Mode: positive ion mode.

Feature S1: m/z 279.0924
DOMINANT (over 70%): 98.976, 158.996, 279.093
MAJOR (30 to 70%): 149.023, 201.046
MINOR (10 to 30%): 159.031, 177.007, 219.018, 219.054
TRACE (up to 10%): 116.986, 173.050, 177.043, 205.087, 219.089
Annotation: The ion is C18H16OP+. Some main peaks are unassigned, so the spectrum may be mixed. RT 173 s.

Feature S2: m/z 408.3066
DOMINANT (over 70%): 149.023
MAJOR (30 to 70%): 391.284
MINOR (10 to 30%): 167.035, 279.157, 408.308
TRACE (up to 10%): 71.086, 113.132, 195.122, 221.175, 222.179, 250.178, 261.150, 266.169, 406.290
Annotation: Ion C24H42NO4+, likely [M+NH4]+ of C24H38O4; structure open. Class: Benzene and substituted derivatives. (p = 0.87). RT 184 s.
Candidates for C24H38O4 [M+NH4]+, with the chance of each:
- Bis(2-ethylhexyl) terephthalate, CCCCC(CC)COC(=O)c1ccc(C(=O)OCC(CC)CCCC)cc1 0.30
- bis(2-ethylhexyl) benzene-1,3-dicarboxylate, CCCCC(CC)COC(=O)c1cccc(C(=O)OCC(CC)CCCC)c1 0.09
- dioctyl benzene-1,4-dicarboxylate, CCCCCCCCOC(=O)c1ccc(C(=O)OCCCCCCCC)cc1 0.06
- bis(6-methylheptyl) benzene-1,3-dicarboxylate, CC(C)CCCCCOC(=O)c1cccc(C(=O)OCCCCCC(C)C)c1 0.04
- dioctyl benzene-1,3-dicarboxylate, CCCCCCCCOC(=O)c1cccc(C(=O)OCCCCCCCC)c1 0.04
- not listed 0.47
Peak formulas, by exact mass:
- 149.023 C8H5O3+
- 167.035 C8H7O4+
- 221.175 C11H25O4+
- 391.284 C24H39O4+ (loss of NH3)

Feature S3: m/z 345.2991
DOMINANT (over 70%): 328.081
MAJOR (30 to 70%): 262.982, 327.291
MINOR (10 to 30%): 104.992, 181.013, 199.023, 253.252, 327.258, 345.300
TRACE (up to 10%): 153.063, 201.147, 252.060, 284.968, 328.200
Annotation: Best ion formula, uncertain: C20H41O4+. Some main peaks are unassigned, so the spectrum may be mixed. RT 187 s.

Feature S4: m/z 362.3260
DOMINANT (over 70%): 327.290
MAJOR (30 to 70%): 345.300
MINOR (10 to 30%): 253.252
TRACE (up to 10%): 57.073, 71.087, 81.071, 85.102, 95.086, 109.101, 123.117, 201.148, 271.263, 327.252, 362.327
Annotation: Likely the lipid MG 17:0 (C20H40O4, [M+NH4]+). (p = 0.83). RT 190 s.
Peak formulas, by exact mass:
- 253.252 C17H33O+
- 271.263 C17H35O2+ (loss of C3H9NO2)
- 327.290 C20H39O3+ (loss of H2O + NH3)
- 345.300 C20H41O4+ (loss of NH3)
- 362.327 C20H44NO4+ (precursor)

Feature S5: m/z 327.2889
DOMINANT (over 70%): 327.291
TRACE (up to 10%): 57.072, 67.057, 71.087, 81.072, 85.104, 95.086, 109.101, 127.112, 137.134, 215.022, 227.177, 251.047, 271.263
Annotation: Tentatively the lipid MG 17:0 (C20H40O4, [M+H-H2O]+). RT 191 s.

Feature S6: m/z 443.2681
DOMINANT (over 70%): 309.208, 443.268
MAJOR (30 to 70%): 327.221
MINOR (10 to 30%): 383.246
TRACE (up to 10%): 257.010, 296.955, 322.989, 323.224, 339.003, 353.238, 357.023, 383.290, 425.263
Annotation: Losses from the precursor: C2H4O2 to 383.246. Tentative formulas, best first: C29H35N2O2+ (score 0.36, explains 68%); C21H39N4O4S+ (score 0.09, explains 76%). RT 192 s.

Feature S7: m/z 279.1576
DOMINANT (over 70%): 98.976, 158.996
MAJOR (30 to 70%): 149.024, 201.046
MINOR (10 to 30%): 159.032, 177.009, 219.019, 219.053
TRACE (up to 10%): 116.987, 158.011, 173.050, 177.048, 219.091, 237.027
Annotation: Reads as calcium adduct ion (CaC10H27N2O4+). (p = 0.73). RT 202 s.

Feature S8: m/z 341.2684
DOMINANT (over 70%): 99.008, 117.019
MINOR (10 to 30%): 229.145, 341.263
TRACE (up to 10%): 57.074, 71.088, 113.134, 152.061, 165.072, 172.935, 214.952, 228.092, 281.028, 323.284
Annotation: [M+H]+ of C20H36O4, probably Bis(2-ethylhexyl), CCCCC(CC)COC(=O)C=CC(=O)OCC(CC)CCCC. Class: Fatty Acyls. (p = 0.79). RT 210 s.
Candidates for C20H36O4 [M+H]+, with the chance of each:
- Bis(2-ethylhexyl), CCCCC(CC)COC(=O)C=CC(=O)OCC(CC)CCCC 0.79
- not listed 0.21
Peak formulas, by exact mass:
- 99.008 C4H3O3+
- 117.019 C4H5O4+
- 229.145 C12H21O4+ (*OC(=O)C=CC(=O)OCC(CC)CCCC)

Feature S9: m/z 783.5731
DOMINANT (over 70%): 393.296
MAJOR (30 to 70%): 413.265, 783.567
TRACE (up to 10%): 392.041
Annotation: Ion C46H80NaO8+, likely [M+Na]+ of C46H80O8; structure open. This scan alone may not settle the call. (p = 0.78). RT 212 s.
Peak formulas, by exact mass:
- 393.296 C22H42NaO4+
- 413.265 C24H38NaO4+
- 783.567 C46H80NaO8+ (precursor)

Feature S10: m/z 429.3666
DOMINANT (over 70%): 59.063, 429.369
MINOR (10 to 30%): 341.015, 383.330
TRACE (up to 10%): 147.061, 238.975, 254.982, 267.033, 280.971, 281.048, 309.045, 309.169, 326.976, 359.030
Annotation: Best ion formula, uncertain: C24H49N2O4+. This ion alone may not settle the call. RT 213 s.

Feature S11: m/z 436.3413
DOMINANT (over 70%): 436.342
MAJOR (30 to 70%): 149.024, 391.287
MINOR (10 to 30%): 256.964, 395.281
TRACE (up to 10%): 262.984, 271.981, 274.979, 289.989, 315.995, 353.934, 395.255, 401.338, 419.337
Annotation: Best ion formula, uncertain: C26H46NO4+. RT 214 s.

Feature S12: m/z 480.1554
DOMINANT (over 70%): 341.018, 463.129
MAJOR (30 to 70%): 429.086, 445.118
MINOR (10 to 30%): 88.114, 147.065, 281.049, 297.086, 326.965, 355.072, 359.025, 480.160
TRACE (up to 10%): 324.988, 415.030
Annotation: Losses from the precursor: NH3 to 463.129, H2O + NH3 to 445.118. Tentative formulas, best first: C28H22N3O5+ (score 0.37, explains 57%). RT 217 s.

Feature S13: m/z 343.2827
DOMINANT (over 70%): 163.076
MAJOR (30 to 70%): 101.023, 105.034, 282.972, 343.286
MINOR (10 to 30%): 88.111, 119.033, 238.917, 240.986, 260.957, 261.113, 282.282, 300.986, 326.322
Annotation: The ion is C20H39O4+. This scan alone may not settle the call. RT 225 s.

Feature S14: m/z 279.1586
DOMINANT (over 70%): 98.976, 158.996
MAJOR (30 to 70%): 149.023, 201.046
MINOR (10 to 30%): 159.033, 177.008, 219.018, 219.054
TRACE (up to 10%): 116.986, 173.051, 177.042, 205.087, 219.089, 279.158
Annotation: Reads as calcium adduct ion (CaC10H27N2O4+). (p = 0.73). RT 226 s.

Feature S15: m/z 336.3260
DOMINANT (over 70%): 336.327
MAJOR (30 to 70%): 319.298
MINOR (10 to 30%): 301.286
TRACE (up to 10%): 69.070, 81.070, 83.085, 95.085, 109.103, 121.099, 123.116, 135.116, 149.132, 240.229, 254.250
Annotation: The ion is C22H42NO+. This scan alone may not settle the call. (p = 0.98). RT 231 s.
Peak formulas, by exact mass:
- 69.070 C5H9+
- 81.070 C6H9+
- 83.085 C6H11+
- 95.085 C7H11+
- 149.132 C11H17+
- 319.298 C22H39O+ (loss of NH3)
- 336.327 C22H42NO+ (precursor)

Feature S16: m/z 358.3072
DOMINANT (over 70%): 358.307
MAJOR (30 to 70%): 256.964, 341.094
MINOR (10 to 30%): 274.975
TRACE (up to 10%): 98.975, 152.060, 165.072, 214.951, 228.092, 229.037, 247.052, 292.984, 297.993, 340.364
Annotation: Best ion formula, uncertain: C22H41NNaO+. This ion alone may not settle the call. RT 232 s.

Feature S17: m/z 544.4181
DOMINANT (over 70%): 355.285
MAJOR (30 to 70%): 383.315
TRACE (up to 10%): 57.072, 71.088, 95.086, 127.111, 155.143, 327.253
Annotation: Best ion formula, uncertain: C30H58NO7+. RT 250 s.
Peak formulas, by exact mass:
- 155.143 C10H19O+
- 327.253 C19H35O4+
- 355.285 C21H39O4+
- 383.315 C23H43O4+

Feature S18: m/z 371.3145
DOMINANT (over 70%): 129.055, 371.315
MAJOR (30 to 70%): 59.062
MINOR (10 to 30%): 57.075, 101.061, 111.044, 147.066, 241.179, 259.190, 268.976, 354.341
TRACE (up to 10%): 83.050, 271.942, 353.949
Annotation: Tentatively Di(2-ethylhexyl) adipate, CCCCC(CC)COC(=O)CCCCC(=O)OCC(CC)CCCC (C22H42O4, [M+H]+). Class: Fatty Acyls. (p = 0.64). RT 254 s.
Candidates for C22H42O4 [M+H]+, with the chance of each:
- Di(2-ethylhexyl) adipate, CCCCC(CC)COC(=O)CCCCC(=O)OCC(CC)CCCC 0.64
- Dioctyl adipate, CCCCCCCCOC(=O)CCCCC(=O)OCCCCCCCC 0.10
- not listed 0.26
Peak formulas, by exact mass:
- 101.061 C5H9O2+
- 111.044 C6H7O2+
- 129.055 C6H9O3+
- 147.066 C6H11O4+
- 241.179 C14H25O3+
- 259.190 C14H27O4+
- 371.315 C22H43O4+ (precursor)

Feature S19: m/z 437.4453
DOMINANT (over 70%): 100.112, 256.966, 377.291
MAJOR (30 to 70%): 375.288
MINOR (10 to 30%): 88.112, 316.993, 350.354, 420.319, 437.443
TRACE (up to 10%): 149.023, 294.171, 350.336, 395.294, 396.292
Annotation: Ion C28H57N2O+, likely [M+H]+ of C28H56N2O; structure open. RT 271 s.

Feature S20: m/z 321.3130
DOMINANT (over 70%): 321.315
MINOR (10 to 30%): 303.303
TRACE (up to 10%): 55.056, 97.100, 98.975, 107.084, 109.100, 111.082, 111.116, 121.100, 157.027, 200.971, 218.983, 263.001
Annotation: Best ion formula, uncertain: C22H41O+. This scan alone may not settle the call. RT 273 s.

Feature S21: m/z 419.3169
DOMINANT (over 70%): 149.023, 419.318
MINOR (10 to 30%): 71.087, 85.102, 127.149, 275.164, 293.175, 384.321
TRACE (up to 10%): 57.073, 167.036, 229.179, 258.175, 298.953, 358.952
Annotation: Ion C26H43O4+, likely [M+H]+ of C26H42O4; structure open. Class: Benzene and substituted derivatives. This scan alone may not settle the call. (p = 0.77). RT 288 s.
Peak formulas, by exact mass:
- 85.102 C6H13+
- 127.149 C9H19+
- 149.023 C8H5O3+
- 229.179 C13H25O3+
- 275.164 C17H23O3+
- 293.175 C17H25O4+
- 419.318 C26H43O4+ (precursor)

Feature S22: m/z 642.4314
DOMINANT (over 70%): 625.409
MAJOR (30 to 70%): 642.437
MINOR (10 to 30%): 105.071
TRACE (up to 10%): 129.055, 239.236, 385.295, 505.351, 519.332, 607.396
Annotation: Best ion formula, uncertain: C38H60NO7+. (p = 0.51). RT 297 s.
Candidates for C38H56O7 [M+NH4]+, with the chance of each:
- CCCCCCCCCCCCCCCC(=O)OCC(O)C1OC(c2ccc(C)cc2)OC2COC(c3ccc(C)cc3)OC21 (in silico) 0.10
- not listed 0.90
Peak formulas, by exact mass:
- 105.071 C8H9+
- 385.295 C22H41O5+
- 505.351 C30H49O6+
- 625.409 C38H57O7+ (loss of NH3)
- 642.437 C38H60NO7+ (precursor)

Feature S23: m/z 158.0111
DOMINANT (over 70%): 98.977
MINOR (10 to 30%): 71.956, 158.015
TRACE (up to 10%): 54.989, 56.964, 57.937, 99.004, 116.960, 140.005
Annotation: Reads as inorganic or metal-containing ion. (p = 0.80). RT 320 s.

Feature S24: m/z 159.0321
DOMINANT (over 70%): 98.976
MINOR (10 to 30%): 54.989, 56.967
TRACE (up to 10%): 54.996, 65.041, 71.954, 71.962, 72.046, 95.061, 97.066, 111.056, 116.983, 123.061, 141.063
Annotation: Reads as inorganic or metal-containing ion. (p = 0.80). RT 320 s.

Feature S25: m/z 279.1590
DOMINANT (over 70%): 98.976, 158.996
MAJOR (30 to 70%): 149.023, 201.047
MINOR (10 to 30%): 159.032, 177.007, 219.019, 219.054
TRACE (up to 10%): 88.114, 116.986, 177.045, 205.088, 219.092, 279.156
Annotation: Reads as calcium adduct ion (CaC10H27N2O4+). (p = 0.73). RT 320 s.

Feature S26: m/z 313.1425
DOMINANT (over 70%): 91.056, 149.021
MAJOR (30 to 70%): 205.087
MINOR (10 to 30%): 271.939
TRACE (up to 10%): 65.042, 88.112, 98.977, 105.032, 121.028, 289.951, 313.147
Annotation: The ion is C19H21O4+. This scan alone may not settle the call. RT 321 s.

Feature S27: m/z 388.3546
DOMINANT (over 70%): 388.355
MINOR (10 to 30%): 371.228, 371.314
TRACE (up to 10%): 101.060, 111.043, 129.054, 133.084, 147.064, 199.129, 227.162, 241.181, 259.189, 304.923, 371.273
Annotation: The ion is C24H47NNaO+. This ion alone may not settle the call. RT 326 s.

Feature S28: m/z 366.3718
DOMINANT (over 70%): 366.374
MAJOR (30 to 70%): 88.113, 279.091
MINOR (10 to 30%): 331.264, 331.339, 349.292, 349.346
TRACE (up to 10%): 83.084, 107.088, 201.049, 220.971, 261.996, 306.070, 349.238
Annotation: Best ion formula, uncertain: C24H48NO+. RT 328 s.

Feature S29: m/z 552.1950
DOMINANT (over 70%): 355.069, 371.101
MAJOR (30 to 70%): 281.051, 445.121, 552.196
MINOR (10 to 30%): 221.084, 223.063, 266.997, 297.082, 341.017, 429.089
TRACE (up to 10%): 207.032, 225.042, 285.010
Annotation: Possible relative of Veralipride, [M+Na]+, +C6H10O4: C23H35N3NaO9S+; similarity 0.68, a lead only. RT 328 s.

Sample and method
Run type: standard
Material: lipid standards
Method: positive mode
Data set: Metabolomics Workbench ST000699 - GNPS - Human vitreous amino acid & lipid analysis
